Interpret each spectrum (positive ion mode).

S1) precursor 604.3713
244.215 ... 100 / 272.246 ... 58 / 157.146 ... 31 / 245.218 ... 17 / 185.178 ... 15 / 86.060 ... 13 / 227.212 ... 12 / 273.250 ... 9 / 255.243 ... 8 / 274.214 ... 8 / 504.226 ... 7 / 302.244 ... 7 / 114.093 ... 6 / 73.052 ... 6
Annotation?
Fragments with one fitting formula: 86.060 C4H8NO+. Formula: undetermined. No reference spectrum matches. RT = 19.6 min

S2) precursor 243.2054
84.044 ... 100 (C4H6NO+ (C9H21NO lost)) / 99.091 ... 92 (C5H11N2+ (C8H16O2 lost)) / 112.075 ... 59 (C6H10NO+ (C7H17NO lost)) / 226.204 ... 37 / 155.130 ... 32 / 100.098 ... 18 / 225.196 ... 18 (C13H25N2O+ (H2O lost)) / 82.064 ... 17 (C5H8N+ (C8H19NO2 lost)) / 83.072 ... 16 / 88.075 ... 13 (C4H10NO+ (C9H17NO lost)) / 85.075 ... 13 (C4H9N2+ (C9H18O2 lost)) / 125.096 ... 11 (C8H13O+ (C5H14N2O lost)) / 126.091 ... 9 (C7H12NO+ (C6H15NO lost)) / 100.075 ... 9 (C5H10NO+ (C8H17NO lost))
Identity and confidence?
Best ion formula, uncertain: C13H27N2O2+. Another ion of the same compound would help confirm this. RT = 9.0 min

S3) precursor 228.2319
228.232 ... 100 (C14H30NO+ precursor) / 84.080 ... 10 (C5H10N+ (C9H20O lost)) / 102.091 ... 8 (C5H12NO+ (C9H18 lost)) / 101.108 ... 8 / 88.076 ... 5 (C4H10NO+ (C10H20 lost))
Best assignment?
Likely formula C14H29NO ([M+H]+, ion C14H30NO+). RT = 12.8 min.
Chance of each structure for C14H29NO [M+H]+: Tetradecanamide, CCCCCCCCCCCCCC(N)=O (0.32) | CC(=O)NCCCCCCCCCC(C)C (in silico) (0.03) | not listed (0.65)

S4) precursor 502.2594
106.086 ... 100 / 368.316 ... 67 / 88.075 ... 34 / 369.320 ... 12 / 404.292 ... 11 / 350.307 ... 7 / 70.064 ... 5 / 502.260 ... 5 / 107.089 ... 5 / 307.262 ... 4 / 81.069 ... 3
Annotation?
Fragments with one fitting formula: 106.086 C4H12NO2+, 88.075 C4H10NO+. Formula: undetermined. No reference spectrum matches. RT = 9.7 min

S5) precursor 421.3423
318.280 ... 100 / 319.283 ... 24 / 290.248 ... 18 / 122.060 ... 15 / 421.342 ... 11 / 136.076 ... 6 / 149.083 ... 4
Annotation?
Tentative formulas, best first: C25H45N2O3+ (82% of fragment height). The first would be C25H44N2O3 as [M+H]+. Under C25H45N2O3+: main product ions: 318.280 C21H36NO+, 290.248 C19H32NO+, 136.076 C8H10NO+, 122.060 C7H8NO+. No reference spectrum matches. RT = 11.9 min

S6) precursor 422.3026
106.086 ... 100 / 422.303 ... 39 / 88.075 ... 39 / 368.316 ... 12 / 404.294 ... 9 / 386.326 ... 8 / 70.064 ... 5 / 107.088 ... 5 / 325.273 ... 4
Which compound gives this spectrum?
Fragments with one fitting formula: 106.086 C4H12NO2+, 88.075 C4H10NO+. Tentative formulas, best first: C23H40N3O4+ (64% of fragment height). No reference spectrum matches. RT = 11.4 min

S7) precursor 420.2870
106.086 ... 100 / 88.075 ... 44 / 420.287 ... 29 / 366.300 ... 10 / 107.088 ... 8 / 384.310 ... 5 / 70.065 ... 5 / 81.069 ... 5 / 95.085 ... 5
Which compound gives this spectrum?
Fragments with one fitting formula: 106.086 C4H12NO2+, 88.075 C4H10NO+, 81.069 C6H9+, 70.065 C4H8N+. Tentative formulas, best first: C28H38NO2+ (74% of fragment height). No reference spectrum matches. RT = 10.8 min

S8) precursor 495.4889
254.248 ... 100 (C16H32NO+) / 282.280 ... 94 (C18H36NO+) / 495.488 ... 46 (C31H63N2O2+ precursor) / 255.251 ... 17 / 283.283 ... 16 / 285.291 ... 11 / 313.322 ... 8 (C19H41N2O+ (C12H22O lost)) / 267.280 ... 6 / 295.312 ... 5
What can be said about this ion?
Likely formula C31H62N2O2 ([M+H]+, ion C31H63N2O2+). RT = 19.5 min.
Chance of each structure for C31H62N2O2 [M+H]+: CCCCCCCCCCCCCC(=O)N(C)CCCN(C)C(=O)CCCCCCCCCCC (in silico) (0.16) | not listed (0.84)

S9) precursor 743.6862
372.347 ... 100 (C22H46NO3+) / 106.086 ... 72 (C4H12NO2+) / 373.350 ... 24 / 88.075 ... 18 (C4H10NO+) / 311.294 ... 8 (C20H39O2+) / 107.089 ... 3
Which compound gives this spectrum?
[2M+H]+ of C22H45NO3; a weak lead is N,N-bis(2-hydroxyethyl)octadecanamide, CCCCCCCCCCCCCCCCCC(=O)N(CCO)CCO or something close to it. Another ion of the same compound would help confirm this. RT = 14.9 min

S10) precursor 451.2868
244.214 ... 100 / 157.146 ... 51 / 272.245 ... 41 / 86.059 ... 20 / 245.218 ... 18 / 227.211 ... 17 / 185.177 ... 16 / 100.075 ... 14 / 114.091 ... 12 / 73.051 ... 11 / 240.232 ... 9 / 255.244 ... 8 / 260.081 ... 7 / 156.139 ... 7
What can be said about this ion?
Fragments with one fitting formula: 156.139 C9H18NO+, 86.059 C4H8NO+. Formula: undetermined. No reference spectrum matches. RT = 17.9 min

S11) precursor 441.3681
338.306 ... 100 (C21H40NO2+ (C4H9NO2 lost)) / 339.310 ... 20 / 441.369 ... 11 (C25H49N2O4+ precursor) / 320.296 ... 8
What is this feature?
[M+H]+ of C25H48N2O4; a weak lead is CCCCCCC(O)CC=CCCCCCCCC(=O)NCCC[N+](C)(C)CC(=O)[O-] or something close to it. RT = 11.0 min.
Chance of each structure for C25H48N2O4 [M+H]+: CCCCCCC(O)CC=CCCCCCCCC(=O)NCCC[N+](C)(C)CC(=O)[O-] (0.34) | CCCCC=CCCCCCCCCCC(O)CC(=O)NCCC[N+](C)(C)CC(=O)[O-] (in silico) (0.07) | not listed (0.59)

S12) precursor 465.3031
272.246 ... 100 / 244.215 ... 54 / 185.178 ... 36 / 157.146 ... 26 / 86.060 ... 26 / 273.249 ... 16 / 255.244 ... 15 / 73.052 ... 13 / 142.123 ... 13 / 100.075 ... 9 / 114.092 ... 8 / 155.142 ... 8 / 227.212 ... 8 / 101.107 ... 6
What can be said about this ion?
Fragments with one fitting formula: 142.123 C8H16NO+, 114.092 C6H12NO+, 101.107 C5H13N2+, 86.060 C4H8NO+. Formula: undetermined. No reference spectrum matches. RT = 18.8 min

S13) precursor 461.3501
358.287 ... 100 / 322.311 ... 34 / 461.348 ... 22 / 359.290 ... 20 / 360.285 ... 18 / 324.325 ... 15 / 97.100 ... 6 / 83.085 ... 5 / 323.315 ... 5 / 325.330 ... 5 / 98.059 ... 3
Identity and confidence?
Fragments with one fitting formula: 97.100 C7H13+, 83.085 C6H11+. Formula: undetermined. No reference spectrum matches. RT = 13.4 min

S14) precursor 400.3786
106.086 ... 100 (C4H12NO2+) / 400.379 ... 40 (C24H50NO3+ precursor) / 88.075 ... 40 (C4H10NO+) / 70.064 ... 7 (C4H8N+) / 339.326 ... 6 (C22H43O2+ (C2H7NO lost)) / 107.090 ... 4 / 382.369 ... 4
What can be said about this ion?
[M+H]+ of C24H49NO3; a weak lead is N,N-bis(2-hydroxyethyl)icosanamide, CCCCCCCCCCCCCCCCCCCC(=O)N(CCO)CCO or something close to it. Likely class: Fatty Acyls. RT = 16.5 min.
Chance of each structure for C24H49NO3 [M+H]+: N,N-bis(2-hydroxyethyl)icosanamide, CCCCCCCCCCCCCCCCCCCC(=O)N(CCO)CCO (0.50) | N,N-bis(2-hydroxyethyl)-3,7,11,15-tetramethylhexadecanamide, CC(C)CCCC(C)CCCC(C)CCCC(C)CC(=O)N(CCO)CCO (0.03) | not listed (0.47)

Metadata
Species: Burkholderia cenocepacia
Mass spectrometer: impact II
Preparation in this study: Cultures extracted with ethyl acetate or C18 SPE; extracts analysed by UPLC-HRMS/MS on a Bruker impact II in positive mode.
Medium: M9 minimal medium
Strain: K56-2
Method: positive mode, impact II
Extract: ethyl acetate
Genotype: wild type
Title: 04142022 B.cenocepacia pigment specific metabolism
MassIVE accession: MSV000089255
